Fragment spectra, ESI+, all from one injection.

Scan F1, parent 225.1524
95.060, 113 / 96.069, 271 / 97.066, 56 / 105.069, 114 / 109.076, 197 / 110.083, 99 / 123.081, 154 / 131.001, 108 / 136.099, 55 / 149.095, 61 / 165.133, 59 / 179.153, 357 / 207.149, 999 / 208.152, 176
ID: No confident match or formula. tR 2.8 min.

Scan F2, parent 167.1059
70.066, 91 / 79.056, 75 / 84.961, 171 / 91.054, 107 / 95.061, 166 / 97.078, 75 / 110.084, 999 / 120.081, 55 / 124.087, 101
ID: By mass alone: 120.081 C8H10N+, 95.061 C5H7N2+, 91.054 C7H7+. tR 3.0 min.

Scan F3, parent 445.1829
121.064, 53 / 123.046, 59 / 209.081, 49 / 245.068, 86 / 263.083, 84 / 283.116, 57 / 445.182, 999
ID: Tentative composition C22H30NaO8+. This ion alone may not settle the call. tR 3.6 min.

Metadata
Species: Homo sapiens
MS platform: maXis
Material: milk feed
Method: C18 RP-UHPLC, positive mode, Bruker maXis
Clinical group: preterm infant
Title: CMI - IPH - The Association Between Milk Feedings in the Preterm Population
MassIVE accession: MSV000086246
